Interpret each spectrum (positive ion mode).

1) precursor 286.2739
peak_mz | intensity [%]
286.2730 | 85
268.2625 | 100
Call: Tentatively the lipid SPB 17:1;O2 (C17H35NO2, [M+H]+). RT 487 s.
Peak assignments: 268.2625 C17H34NO+ (H2O lost); 286.2730 C17H36NO2+ precursor

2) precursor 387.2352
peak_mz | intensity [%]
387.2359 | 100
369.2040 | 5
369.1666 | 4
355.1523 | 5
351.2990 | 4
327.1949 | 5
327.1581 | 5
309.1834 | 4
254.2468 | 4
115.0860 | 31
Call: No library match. Formula: undetermined. By mass alone: 115.0860 C5H11N2O+. RT 488 s.

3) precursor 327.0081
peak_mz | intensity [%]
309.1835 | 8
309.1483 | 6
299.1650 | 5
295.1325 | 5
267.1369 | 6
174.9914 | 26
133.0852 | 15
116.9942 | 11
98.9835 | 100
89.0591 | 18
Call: Likely formula C9H18Cl3O4P ([M+H]+, ion C9H19Cl3O4P+). This scan alone may not settle the call. RT 489 s.
Chance of each structure for C9H18Cl3O4P [M+H]+: Tris(1-chloro-2-propyl)phosphate, CC(CCl)OP(=O)(OC(C)CCl)OC(C)CCl (0.34); Tris(2-chloropropyl) phosphate, CC(Cl)COP(=O)(OCC(C)Cl)OCC(C)Cl (0.09); none of these (0.57)

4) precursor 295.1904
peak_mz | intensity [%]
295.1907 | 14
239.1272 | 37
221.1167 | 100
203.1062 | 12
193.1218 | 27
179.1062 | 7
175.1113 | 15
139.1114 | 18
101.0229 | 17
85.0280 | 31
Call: Likely formula C17H26O4 ([M+H]+, ion C17H27O4+). RT 508 s.
Peak assignments: 85.0280 C4H5O2+; 101.0229 C4H5O3+ (C13H22O lost); 139.1114 C9H15O+ (C8H12O3 lost); 175.1113 C12H15O+ (C5H12O3 lost); 179.1062 C11H15O2+ (C6H12O2 lost); 193.1218 C12H17O2+ (C5H10O2 lost); 221.1167 C13H17O3+ (C4H10O lost); 239.1272 C13H19O4+ (C4H8 lost); 295.1907 C17H27O4+ precursor

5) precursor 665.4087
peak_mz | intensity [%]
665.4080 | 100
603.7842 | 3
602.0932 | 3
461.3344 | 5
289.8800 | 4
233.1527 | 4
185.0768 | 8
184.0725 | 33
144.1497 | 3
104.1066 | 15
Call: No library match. Formula: undetermined. By mass alone: 104.1066 C5H14NO+. RT 509 s.

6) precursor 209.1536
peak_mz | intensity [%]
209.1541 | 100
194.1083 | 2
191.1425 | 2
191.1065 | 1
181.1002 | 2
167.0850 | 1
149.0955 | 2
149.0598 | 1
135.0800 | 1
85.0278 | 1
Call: Likely formula C13H20O2 ([M+H]+, ion C13H21O2+). RT 519 s.
Peak assignments: 85.0278 C4H5O2+ (C9H16 lost); 135.0800 C9H11O+ (C4H10O lost); 149.0955 C10H13O+ (C3H8O lost); 191.1425 C13H19O+ (H2O lost); 209.1541 C13H21O2+ precursor

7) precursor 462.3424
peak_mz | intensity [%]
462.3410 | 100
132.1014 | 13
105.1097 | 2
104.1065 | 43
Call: Tentatively LDGCC 14:0, CCCCCCCCCCCCCC(=O)OCC(O)COC(OCC[N+](C)(C)C)C(=O)[O-] or a related isomer (C24H47NO7, [M+H]+). RT 520 s.
Peak assignments: 104.1065 C5H14NO+; 132.1014 C6H14NO2+; 462.3410 C24H48NO7+ precursor
Chance of each structure for C24H47NO7 [M+H]+: LDGCC 14:0, CCCCCCCCCCCCCC(=O)OCC(O)COC(OCC[N+](C)(C)C)C(=O)[O-] (0.63); none of these (0.37)

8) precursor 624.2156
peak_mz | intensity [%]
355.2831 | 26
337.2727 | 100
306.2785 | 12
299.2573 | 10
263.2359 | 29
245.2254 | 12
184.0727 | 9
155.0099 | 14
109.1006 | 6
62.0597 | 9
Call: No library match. Formula: undetermined. By mass alone: 109.1006 C8H13+, 62.0597 C2H8NO+. RT 520 s.

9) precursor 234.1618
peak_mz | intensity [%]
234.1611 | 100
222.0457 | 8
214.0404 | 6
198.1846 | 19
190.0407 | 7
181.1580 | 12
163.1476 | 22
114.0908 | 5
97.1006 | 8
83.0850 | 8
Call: Tentative composition C12H25ClNO+. RT 523 s.
Peak assignments: 83.0850 C6H11+ (C6H14ClNO lost); 97.1006 C7H13+ (C5H12ClNO lost); 114.0908 C6H12NO+ (C6H13Cl lost); 198.1846 C12H24NO+ (HCl lost); 234.1611 C12H25ClNO+ precursor

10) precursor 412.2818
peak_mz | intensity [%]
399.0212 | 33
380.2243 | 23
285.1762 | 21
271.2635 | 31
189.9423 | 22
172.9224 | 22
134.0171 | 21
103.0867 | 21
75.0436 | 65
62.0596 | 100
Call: Tentative composition C19H43NO6P+. RT 526 s.

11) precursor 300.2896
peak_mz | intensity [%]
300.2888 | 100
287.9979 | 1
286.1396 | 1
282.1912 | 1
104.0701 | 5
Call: Likely formula C18H37NO2 ([M+H]+, ion C18H38NO2+). RT 528 s.
Peak assignments: 104.0701 C4H10NO2+ (C14H28 lost); 300.2888 C18H38NO2+ precursor
Chance of each structure: tetradecyl 4-aminobutanoate, CCCCCCCCCCCCCCOC(=O)CCCN as [M+H]+ (0.07); carboxymethyl-dimethyl-tetradecylazanium, CCCCCCCCCCCCCC[N+](C)(C)CC(=O)O as [M]+ (0.04); none of these (0.89)

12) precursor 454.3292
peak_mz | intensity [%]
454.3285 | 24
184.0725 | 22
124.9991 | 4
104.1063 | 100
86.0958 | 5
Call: Likely the lipid LPC O-14:0 (C22H48NO6P, [M+H]+). RT 529 s.
Peak assignments: 86.0958 C5H12N+; 104.1063 C5H14NO+; 184.0725 C5H15NO4P+; 454.3285 C22H49NO6P+ precursor

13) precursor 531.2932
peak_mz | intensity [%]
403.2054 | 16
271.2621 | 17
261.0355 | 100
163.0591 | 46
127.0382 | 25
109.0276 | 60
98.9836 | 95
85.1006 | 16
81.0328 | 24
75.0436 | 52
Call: Likely the lipid LPI O-14:0 (C23H47O11P, [M+H]+). RT 530 s.
Peak assignments: 75.0436 C3H7O2+; 81.0328 C5H5O+; 85.1006 C6H13+; 98.9836 H4O4P+; 109.0276 C6H5O2+; 127.0382 C6H7O3+; 163.0591 C6H11O5+; 261.0355 C6H14O9P+; 271.2621 C17H35O2+

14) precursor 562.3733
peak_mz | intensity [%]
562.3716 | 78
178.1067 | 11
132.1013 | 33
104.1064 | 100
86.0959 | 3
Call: Tentative composition C32H52NO7+. RT 531 s.
Peak assignments: 104.1064 C5H14NO+; 132.1013 C6H14NO2+; 178.1067 C7H16NO4+; 562.3716 C32H52NO7+ precursor

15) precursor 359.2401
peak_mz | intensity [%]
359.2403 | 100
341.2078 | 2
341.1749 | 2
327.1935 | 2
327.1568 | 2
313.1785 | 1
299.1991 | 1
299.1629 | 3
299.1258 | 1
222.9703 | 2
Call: Composition C17H36NaO6+; not identified further. This ion alone may not settle the call. RT 533 s.

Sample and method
Source given for the study: environmental samples
Mass spectrometer: LTQ Orbitrap Elite
Study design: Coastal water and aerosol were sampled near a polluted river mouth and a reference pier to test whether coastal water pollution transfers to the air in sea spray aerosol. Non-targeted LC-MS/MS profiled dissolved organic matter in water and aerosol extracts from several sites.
Latitude and longitude as deposited: 32.87 N, 117.26 W
Material: seawater or river water
Method: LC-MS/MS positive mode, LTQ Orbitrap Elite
Extract: PPL solid-phase extraction
Setting: surf zone
Dataset: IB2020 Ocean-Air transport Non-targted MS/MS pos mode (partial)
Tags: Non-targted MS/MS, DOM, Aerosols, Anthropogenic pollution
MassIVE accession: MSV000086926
